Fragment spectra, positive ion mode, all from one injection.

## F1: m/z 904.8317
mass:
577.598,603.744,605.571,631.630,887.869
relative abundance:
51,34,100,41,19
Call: Best ion formula, uncertain: C57H110NO6+. RT 28.7 min.

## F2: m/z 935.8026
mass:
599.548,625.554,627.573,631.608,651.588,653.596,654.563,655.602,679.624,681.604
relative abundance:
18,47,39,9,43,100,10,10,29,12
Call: Composition C59H108NaO6+; not identified further. Likely class: Glycerolipids. This scan alone may not settle the call. Estimated probability 0.94. RT 28.9 min.

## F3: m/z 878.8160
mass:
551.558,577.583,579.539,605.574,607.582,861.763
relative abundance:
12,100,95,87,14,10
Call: Best ion formula, uncertain: C55H108NO6+. This scan alone may not settle the call. RT 28.9 min.

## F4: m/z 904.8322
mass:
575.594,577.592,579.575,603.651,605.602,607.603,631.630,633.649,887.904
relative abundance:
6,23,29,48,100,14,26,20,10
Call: Composition C57H110NO6+; not identified further. This scan alone may not settle the call. RT 29.0 min.

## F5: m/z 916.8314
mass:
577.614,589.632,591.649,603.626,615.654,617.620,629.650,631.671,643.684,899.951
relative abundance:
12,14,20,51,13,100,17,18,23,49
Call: Best ion formula, uncertain: C58H110NO6+. RT 28.6 min.

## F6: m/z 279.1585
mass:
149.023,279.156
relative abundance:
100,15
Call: C16H23O4+; most likely C16H22O4 as [M+H]+. No structure assigned. Likely class: Benzene and substituted derivatives. This scan alone may not settle the call. Estimated probability 0.90. RT 28.9 min.
Candidates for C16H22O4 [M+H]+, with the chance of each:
Dibutyl phthalate, CCCCOC(=O)c1ccccc1C(=O)OCCCC, p=0.42
Diisobutyl phthalate, CC(C)COC(=O)c1ccccc1C(=O)OCC(C)C, p=0.06
Octyl hydrogen phthalate, CCCCCCCCOC(=O)c1ccccc1C(=O)O, p=0.05
other, p=0.47

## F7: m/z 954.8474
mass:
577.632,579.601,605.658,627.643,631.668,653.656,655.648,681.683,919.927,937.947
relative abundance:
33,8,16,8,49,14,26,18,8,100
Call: Best ion formula, uncertain: C61H112NO6+. This scan alone may not settle the call. RT 28.6 min.

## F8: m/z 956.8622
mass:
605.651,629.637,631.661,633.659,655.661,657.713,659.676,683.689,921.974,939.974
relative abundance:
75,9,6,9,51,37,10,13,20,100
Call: Best ion formula, uncertain: C61H114NO6+. RT 29.1 min.

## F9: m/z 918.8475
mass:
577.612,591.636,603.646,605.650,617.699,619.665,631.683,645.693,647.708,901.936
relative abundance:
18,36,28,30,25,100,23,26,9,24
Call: Best ion formula, uncertain: C58H112NO6+. Likely class: Glycerolipids. Estimated probability 0.85. RT 29.0 min.

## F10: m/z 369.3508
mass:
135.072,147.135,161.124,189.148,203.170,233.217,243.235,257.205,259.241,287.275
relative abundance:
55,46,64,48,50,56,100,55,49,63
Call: Composition C27H45+; not identified further. This scan alone may not settle the call. Much of the strong signal is not assigned to this ion. RT 28.8 min.

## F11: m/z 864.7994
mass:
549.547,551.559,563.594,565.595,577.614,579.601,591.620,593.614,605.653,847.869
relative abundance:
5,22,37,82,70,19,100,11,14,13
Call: Best ion formula, uncertain: C54H106NO6+. This scan alone may not settle the call. RT 28.5 min.

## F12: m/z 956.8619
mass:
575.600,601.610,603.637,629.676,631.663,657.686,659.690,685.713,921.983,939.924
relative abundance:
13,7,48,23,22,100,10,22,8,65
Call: Best ion formula, uncertain: C61H114NO6+. RT 28.8 min.

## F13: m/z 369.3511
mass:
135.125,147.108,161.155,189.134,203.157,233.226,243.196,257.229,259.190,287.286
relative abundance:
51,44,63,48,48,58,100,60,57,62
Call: Best ion formula, uncertain: C27H45+. This scan alone may not settle the call. Much of the strong signal is not assigned to this ion. RT 29.0 min.

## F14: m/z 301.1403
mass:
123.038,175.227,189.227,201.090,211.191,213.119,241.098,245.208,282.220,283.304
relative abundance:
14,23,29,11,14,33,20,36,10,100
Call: Composition C16H22NaO4+; not identified further. This ion alone may not settle the call. Much of the strong signal is not assigned to this ion. RT 28.9 min.

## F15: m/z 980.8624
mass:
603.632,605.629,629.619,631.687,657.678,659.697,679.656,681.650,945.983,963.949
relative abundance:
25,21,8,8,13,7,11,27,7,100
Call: Best ion formula, uncertain: C63H114NO6+. Much of the strong signal is not assigned to this ion. RT 28.6 min.

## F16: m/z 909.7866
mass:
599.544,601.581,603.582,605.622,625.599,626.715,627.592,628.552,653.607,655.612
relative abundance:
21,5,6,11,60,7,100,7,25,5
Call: C57H106NaO6+; most likely C57H106O6 as [M+Na]+. No structure assigned. Likely class: Glycerolipids. This scan alone may not settle the call. Estimated probability 0.89. RT 28.9 min.

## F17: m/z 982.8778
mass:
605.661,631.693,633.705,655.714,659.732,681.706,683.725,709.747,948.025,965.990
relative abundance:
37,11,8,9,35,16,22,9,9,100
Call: Best ion formula, uncertain: C63H116NO6+. This scan alone may not settle the call. RT 29.1 min.

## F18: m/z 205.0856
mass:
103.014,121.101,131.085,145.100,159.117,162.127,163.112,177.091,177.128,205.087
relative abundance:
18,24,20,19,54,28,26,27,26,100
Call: Best ion formula, uncertain: C12H13O3+. This scan alone may not settle the call. RT 29.1 min.

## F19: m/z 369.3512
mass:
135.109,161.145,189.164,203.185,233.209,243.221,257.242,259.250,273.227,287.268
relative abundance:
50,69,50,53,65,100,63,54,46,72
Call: Best ion formula, uncertain: C27H45+. This scan alone may not settle the call. Much of the strong signal is not assigned to this ion. RT 28.7 min.

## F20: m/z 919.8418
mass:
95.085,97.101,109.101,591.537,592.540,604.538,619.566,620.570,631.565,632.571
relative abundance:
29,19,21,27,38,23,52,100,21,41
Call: Best ion formula, uncertain: C57H111N2O6+. This ion alone may not settle the call. Estimated probability 0.74. RT 28.8 min.

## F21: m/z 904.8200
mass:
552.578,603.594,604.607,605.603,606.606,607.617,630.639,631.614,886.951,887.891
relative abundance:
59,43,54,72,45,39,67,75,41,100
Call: Best ion formula, uncertain: C57H108NO6+. What was isolated is the M+2 isotope of that ion. RT 28.5 min.

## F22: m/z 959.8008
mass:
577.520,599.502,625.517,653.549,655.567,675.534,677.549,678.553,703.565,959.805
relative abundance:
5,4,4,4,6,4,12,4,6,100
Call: Best ion formula, uncertain: C61H108NaO6+. RT 28.5 min.

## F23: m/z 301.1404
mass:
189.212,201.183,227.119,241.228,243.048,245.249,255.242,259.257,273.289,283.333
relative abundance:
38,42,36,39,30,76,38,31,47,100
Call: Composition C16H22NaO4+; not identified further. This ion alone may not settle the call. Much of the strong signal is not assigned to this ion. RT 29.1 min.

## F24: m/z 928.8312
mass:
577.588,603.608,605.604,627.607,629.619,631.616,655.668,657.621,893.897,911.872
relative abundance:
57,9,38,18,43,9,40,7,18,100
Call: Best ion formula, uncertain: C59H110NO6+. RT 28.5 min.

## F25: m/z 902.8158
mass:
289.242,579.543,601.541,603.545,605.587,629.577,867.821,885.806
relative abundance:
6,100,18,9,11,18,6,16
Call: C57H108NO6+; most likely C57H104O6 as [M+NH4]+. No structure assigned. RT 28.6 min.

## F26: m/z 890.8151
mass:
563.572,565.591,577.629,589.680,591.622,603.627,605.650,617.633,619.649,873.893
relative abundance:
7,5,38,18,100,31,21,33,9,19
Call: Composition C56H108NO6+; not identified further. This scan alone may not settle the call. RT 28.5 min.

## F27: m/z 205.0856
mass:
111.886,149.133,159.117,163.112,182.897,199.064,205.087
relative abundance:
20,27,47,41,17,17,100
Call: Composition C12H13O3+; not identified further. This scan alone may not settle the call. RT 29.0 min.

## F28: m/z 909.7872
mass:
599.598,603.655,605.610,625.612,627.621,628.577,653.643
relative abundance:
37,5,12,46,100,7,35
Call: Composition C57H106NaO6+; not identified further. This scan alone may not settle the call. Estimated probability 0.94. RT 28.7 min.

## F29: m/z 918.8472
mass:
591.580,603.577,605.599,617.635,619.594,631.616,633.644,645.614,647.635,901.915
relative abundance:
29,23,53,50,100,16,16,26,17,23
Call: Best ion formula, uncertain: C58H112NO6+. RT 29.2 min.

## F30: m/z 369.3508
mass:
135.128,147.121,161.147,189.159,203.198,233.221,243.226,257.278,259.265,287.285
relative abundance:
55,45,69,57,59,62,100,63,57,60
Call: Composition C27H45+; not identified further. This scan alone may not settle the call. Much of the strong signal is not assigned to this ion. RT 28.5 min.

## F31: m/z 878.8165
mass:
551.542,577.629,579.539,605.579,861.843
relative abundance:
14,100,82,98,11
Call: Best ion formula, uncertain: C55H108NO6+. This scan alone may not settle the call. RT 28.7 min.

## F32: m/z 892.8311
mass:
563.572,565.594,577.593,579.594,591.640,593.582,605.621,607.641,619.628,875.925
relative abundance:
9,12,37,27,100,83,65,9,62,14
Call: Best ion formula, uncertain: C56H110NO6+. This scan alone may not settle the call. RT 29.1 min.

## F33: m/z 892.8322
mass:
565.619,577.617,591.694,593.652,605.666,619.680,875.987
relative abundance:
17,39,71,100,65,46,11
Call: Composition C56H110NO6+; not identified further. This scan alone may not settle the call. RT 29.0 min.

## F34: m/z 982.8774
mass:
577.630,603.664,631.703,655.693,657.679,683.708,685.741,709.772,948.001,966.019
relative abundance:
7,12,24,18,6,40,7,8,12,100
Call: Best ion formula, uncertain: C63H116NO6+. This scan alone may not settle the call. Much of the strong signal is not assigned to this ion. RT 29.0 min.

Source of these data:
Organism: Homo sapiens
MS platform: LTQ Orbitrap Velos
Method: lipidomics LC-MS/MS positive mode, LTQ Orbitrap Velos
Material: hepatocarcinoma cell line cells
Extract: chloroform/methanol lipid phase (MPLEx)
Time: 8 h
Treatment: Ebola virus infection
Project: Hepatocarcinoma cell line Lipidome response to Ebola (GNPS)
